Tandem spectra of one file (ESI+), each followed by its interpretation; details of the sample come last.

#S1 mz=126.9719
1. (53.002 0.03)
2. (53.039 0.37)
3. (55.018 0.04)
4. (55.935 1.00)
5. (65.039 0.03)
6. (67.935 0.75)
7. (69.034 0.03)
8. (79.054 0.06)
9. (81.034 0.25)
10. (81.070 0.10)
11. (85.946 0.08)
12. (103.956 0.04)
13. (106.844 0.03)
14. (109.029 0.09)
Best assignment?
Likely iron adduct ion: FeC3H5NO+. RT 196 s.

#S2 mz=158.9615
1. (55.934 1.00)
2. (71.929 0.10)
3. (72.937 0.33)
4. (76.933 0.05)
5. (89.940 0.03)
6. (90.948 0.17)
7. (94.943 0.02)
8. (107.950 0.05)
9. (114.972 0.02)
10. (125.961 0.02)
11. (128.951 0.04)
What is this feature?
Likely inorganic or metal-containing ion. RT 196 s.

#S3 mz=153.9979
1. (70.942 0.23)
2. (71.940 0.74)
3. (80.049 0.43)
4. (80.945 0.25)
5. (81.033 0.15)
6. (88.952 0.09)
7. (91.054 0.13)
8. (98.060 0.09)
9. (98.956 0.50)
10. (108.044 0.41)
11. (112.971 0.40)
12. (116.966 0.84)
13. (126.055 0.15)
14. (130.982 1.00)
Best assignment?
Likely inorganic or metal-containing ion. RT 192 s.

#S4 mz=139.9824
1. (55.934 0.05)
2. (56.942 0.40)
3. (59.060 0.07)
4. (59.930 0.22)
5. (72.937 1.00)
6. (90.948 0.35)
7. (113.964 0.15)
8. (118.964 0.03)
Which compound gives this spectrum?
Likely inorganic or metal-containing ion. RT 190 s.

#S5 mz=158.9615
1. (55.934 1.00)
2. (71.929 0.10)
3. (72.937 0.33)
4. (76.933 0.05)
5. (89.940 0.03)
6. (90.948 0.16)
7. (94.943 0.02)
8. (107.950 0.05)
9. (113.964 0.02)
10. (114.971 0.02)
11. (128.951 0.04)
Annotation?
Likely inorganic or metal-containing ion. RT 190 s.

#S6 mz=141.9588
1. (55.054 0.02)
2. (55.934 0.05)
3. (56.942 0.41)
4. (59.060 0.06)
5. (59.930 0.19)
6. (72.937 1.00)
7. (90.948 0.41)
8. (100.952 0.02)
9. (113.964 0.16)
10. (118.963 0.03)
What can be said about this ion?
Likely inorganic or metal-containing ion. RT 194 s.

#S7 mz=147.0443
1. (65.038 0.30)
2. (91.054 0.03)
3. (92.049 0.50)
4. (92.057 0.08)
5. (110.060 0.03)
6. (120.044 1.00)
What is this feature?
Ion formula C9H7O2+; adduct and structure open. Another ion of the same compound would help confirm this. Much of the strong signal is not assigned to this ion. RT 190 s.

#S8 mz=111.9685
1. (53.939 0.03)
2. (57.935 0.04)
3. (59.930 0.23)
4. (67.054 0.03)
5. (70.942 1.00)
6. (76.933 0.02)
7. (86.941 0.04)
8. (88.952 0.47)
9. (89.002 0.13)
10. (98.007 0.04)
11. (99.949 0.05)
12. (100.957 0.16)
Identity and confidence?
Likely inorganic or metal-containing ion. RT 191 s.

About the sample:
Source: Piper
Acquired on: Orbitrap ID-X
Preparation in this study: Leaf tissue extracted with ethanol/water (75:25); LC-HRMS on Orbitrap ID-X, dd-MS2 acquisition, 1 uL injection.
Sample metadata: material: leaf; extract: ethanol/water 75:25; method: LC-HRMS Orbitrap ID-X, dd-MS2, 1 uL injection
Project: Piper Plants LC-HRMS Screening
